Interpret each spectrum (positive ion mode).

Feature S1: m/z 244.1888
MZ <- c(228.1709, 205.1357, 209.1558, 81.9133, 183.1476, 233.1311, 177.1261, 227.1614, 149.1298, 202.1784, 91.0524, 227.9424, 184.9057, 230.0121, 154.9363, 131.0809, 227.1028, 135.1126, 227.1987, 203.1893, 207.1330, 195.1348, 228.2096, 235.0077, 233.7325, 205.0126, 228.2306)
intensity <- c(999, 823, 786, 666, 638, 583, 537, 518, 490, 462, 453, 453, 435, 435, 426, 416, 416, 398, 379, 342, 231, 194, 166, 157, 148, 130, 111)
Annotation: Tentative composition C13H26NO3+. A better scan would help confirm this. Some main peaks are unassigned, so the spectrum may be mixed. RT = 3.4 min

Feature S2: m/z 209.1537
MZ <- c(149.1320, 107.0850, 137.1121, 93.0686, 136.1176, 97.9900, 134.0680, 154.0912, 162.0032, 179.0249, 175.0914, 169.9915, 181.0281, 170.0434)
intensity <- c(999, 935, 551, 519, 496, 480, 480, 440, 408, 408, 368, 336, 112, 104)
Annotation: Tentative composition C13H21O2+. Some main peaks are unassigned, so the spectrum may be mixed. RT = 3.6 min

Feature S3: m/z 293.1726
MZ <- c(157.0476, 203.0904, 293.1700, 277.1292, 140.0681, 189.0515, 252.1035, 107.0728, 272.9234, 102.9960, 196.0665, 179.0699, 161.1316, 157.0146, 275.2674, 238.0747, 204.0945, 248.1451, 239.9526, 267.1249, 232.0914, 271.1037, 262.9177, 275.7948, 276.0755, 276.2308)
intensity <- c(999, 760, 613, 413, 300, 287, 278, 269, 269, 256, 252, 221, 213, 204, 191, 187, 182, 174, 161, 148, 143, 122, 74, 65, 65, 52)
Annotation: Tentative composition C15H26NaO4+. Another ion of the same compound would help confirm this. Some main peaks are unassigned, so the spectrum may be mixed. RT = 3.8 min

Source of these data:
Study organism: Homo sapiens
Mass spectrometer: maXis
This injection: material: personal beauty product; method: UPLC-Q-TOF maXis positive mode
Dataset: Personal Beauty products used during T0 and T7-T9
